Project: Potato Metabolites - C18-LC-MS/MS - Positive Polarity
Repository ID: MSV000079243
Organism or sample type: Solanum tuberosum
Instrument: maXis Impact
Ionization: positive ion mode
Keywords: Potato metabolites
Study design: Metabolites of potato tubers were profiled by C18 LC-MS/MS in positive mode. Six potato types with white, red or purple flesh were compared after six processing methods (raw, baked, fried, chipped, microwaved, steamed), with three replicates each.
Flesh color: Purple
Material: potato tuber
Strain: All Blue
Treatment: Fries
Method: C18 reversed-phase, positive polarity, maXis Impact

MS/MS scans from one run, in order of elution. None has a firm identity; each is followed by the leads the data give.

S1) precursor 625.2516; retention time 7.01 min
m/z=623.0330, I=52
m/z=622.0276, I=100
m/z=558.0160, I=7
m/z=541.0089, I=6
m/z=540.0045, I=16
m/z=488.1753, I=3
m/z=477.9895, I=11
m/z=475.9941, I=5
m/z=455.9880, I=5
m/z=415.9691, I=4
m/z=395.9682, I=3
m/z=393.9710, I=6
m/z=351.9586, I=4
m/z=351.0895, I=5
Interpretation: Ion formula probably C36H37N2O8+. Some main peaks are unassigned, so the spectrum may be mixed.

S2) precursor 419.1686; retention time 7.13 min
m/z=321.2107, I=6
m/z=284.1400, I=6
m/z=265.1104, I=5
m/z=250.8469, I=6
m/z=192.1083, I=5
m/z=189.1380, I=8
m/z=157.1078, I=6
m/z=147.0681, I=6
m/z=137.0590, I=10 <C8H9O2+>
m/z=120.0543, I=15
m/z=119.0485, I=100 <C8H7O+>
m/z=111.0462, I=5
m/z=100.0728, I=7
m/z=81.0303, I=7
Interpretation: Ion formula probably C22H27O8+. A better scan would help confirm this.

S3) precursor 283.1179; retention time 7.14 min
m/z=238.1303, I=7
m/z=218.9787, I=9
m/z=203.1173, I=8
m/z=171.0649, I=12 <C8H11O4+>
m/z=151.1148, I=8
m/z=149.1365, I=7
m/z=141.0679, I=8
m/z=120.0541, I=31
m/z=119.0479, I=100 <C8H7O+>
m/z=101.9493, I=13
m/z=98.9917, I=10
m/z=95.0474, I=9
m/z=92.0645, I=12
m/z=91.0534, I=40 <C7H7+>
Interpretation: C14H19O6+; most likely C14H18O6 as [M+H]+. No structure assigned. A better scan would help confirm this.

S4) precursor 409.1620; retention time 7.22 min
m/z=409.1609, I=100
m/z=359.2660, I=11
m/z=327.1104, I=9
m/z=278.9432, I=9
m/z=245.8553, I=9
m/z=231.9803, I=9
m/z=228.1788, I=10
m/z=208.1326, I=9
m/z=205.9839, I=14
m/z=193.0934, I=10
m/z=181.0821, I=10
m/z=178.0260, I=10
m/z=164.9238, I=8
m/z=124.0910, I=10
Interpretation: The ion is C22H26NaO6+. Another ion of the same compound would help confirm this.

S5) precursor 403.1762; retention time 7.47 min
m/z=267.1185, I=5 <C21H15+>
m/z=147.0637, I=12
m/z=129.0553, I=15 <C6H9O3+>
m/z=128.0582, I=5
m/z=122.0694, I=7
m/z=121.0649, I=79 <C8H9O+>
m/z=120.0514, I=6
m/z=119.0484, I=78 <C8H7O+>
m/z=111.0447, I=14 <C6H7O2+>
m/z=106.0723, I=15
m/z=105.0698, I=100 <C8H9+>
m/z=103.0546, I=7 <C8H7+>
m/z=99.0422, I=7
m/z=93.0704, I=14 <C7H9+>
Interpretation: C22H27O7+; most likely C22H26O7 as [M+H]+. No structure assigned.
Structure candidates for C22H26O7 [M+H]+, most likely first: Cc1ccc(C2OC3COC(c4ccc(CO)cc4)OC3C(C(O)CO)O2)cc1 (in silico), p=15%; not listed, p=85%

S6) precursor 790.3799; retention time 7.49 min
m/z=409.1629, I=13 <C24H25O6+>
m/z=404.2096, I=6 <C15H34NO11+>
m/z=389.1863, I=4
m/z=388.1838, I=27
m/z=387.1808, I=93 <C22H27O6+>
m/z=281.1004, I=6 <C14H17O6+>
m/z=268.1257, I=7
m/z=267.1234, I=47 <C14H19O5+>
m/z=147.0653, I=18 <C6H11O4+>
m/z=129.0544, I=14 <C6H9O3+>
m/z=122.0671, I=5
m/z=121.0651, I=54 <C8H9O+>
m/z=106.0738, I=7
m/z=105.0703, I=100 <C8H9+>
Interpretation: Ion formula probably C44H56NO12+. Another ion of the same compound would help confirm this.

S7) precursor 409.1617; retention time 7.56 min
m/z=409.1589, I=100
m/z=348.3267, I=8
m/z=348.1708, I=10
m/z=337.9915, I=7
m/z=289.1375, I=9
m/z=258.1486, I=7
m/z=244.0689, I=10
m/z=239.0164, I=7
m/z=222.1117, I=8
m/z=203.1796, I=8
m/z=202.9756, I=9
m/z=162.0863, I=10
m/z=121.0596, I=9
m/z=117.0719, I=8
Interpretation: The ion is C22H26NaO6+. Another ion of the same compound would help confirm this.

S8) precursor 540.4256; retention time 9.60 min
m/z=540.4274, I=36 <precursor>
m/z=366.3374, I=7 <C23H44NO2+>
m/z=342.3249, I=5
m/z=341.3231, I=29
m/z=340.3207, I=100 <C21H42NO2+>
m/z=300.2862, I=5
m/z=285.2634, I=2
m/z=284.2665, I=13
m/z=283.2639, I=40 <C18H35O2+>
m/z=128.1073, I=2
m/z=124.1161, I=4
m/z=123.1163, I=14 <C9H15+>
m/z=102.0917, I=9 <C5H12NO+>
m/z=84.0783, I=2
Interpretation: C31H58NO6+; most likely C31H57NO6 as [M+H]+. No structure assigned.
Structure candidates for C31H57NO6 [M+H]+, most likely first: CCCCCCCCCCCCCCCC(=O)OCCN1C(C)(C)CC(OC(=O)CCC(=O)O)CC1(C)C (in silico), p=23%; not listed, p=77%

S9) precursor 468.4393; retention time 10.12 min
m/z=468.4402, I=54 <precursor>
m/z=369.3535, I=30
m/z=368.3502, I=100 <C23H46NO2+>
m/z=329.3287, I=8
m/z=328.3202, I=17 <C20H42NO2+>
m/z=313.2953, I=8
m/z=312.2921, I=20
m/z=311.2944, I=88 <C20H39O2+>
m/z=184.1741, I=16
m/z=123.1120, I=9
m/z=113.0831, I=8
m/z=111.1189, I=8
m/z=109.1013, I=8 <C8H13+>
m/z=102.0893, I=15
Interpretation: [M+H]+ of C29H57NO3; a weak lead is CCCCCCCCCCCCCCCCCC(=O)OCCN1C(C)(C)CC(O)CC1(C)C or something close to it.
Structure candidates for C29H57NO3 [M+H]+, most likely first: CCCCCCCCCCCCCCCCCC(=O)OCCN1C(C)(C)CC(O)CC1(C)C, p=58%; not listed, p=42%

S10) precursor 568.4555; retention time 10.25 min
m/z=568.4551, I=27 <precursor>
m/z=395.3726, I=3
m/z=394.3718, I=3
m/z=370.3569, I=4
m/z=369.3549, I=15
m/z=368.4126, I=3
m/z=368.3511, I=100 <C23H46NO2+>
m/z=328.3204, I=5 <C20H42NO2+>
m/z=313.3037, I=2
m/z=312.2971, I=4
m/z=311.2935, I=28 <C20H39O2+>
m/z=124.1196, I=2
m/z=123.1162, I=18 <C9H15+>
m/z=102.0933, I=10
Interpretation: C33H62NO6+; most likely C33H61NO6 as [M+H]+. No structure assigned.
Structure candidates for C33H61NO6 [M+H]+, most likely first: CCCCCCCCCCCCCCCCCC(=O)OCCN1C(C)(C)CC(OC(=O)CCC(=O)O)CC1(C)C (in silico), p=21%; not listed, p=79%

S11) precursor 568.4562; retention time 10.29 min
m/z=568.4570, I=29 <precursor>
m/z=394.3668, I=5 <C25H48NO2+>
m/z=370.3594, I=3
m/z=369.3554, I=29
m/z=368.3523, I=100 <C23H46NO2+>
m/z=328.3175, I=4
m/z=312.2968, I=8
m/z=311.2941, I=36 <C20H39O2+>
m/z=124.1201, I=3
m/z=123.1166, I=18 <C9H15+>
m/z=103.0925, I=2
m/z=102.0913, I=11 <C5H12NO+>
m/z=81.0697, I=2
Interpretation: C33H62NO6+; most likely C33H61NO6 as [M+H]+. No structure assigned.
Structure candidates for C33H61NO6 [M+H]+, most likely first: CCCCCCCCCCCCCCCCCC(=O)OCCN1C(C)(C)CC(OC(=O)CCC(=O)O)CC1(C)C (in silico), p=21%; not listed, p=79%

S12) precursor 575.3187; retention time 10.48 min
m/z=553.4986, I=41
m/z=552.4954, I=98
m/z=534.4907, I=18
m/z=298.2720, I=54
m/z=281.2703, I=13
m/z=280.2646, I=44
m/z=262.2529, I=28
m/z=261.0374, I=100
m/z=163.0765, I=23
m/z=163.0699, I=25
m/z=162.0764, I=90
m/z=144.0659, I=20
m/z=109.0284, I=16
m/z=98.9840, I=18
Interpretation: Low-mass fragments fit 144.0659 C6H10NO3+.

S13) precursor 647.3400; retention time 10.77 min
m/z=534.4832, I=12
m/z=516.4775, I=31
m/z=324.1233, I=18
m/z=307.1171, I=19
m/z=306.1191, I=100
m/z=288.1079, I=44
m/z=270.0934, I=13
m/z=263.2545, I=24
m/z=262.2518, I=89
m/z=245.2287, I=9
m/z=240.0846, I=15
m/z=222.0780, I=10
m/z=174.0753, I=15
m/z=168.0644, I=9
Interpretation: Unknown.

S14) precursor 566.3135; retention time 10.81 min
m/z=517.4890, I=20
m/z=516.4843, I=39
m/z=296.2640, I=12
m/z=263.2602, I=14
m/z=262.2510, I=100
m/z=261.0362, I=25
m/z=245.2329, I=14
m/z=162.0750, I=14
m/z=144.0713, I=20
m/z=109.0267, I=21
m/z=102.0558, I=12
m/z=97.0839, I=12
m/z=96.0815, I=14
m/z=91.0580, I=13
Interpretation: Low-mass fragments fit 102.0558 C4H8NO2+, 96.0815 C6H10N+.

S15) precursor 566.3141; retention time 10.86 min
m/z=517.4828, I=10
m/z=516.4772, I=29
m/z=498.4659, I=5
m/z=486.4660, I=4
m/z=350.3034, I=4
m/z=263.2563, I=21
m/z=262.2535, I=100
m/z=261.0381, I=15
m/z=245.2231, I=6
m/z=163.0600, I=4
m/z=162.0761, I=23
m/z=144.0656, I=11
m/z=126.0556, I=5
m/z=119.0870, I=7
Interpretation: Low-mass fragments fit 144.0656 C6H10NO3+, 126.0556 C6H8NO2+.
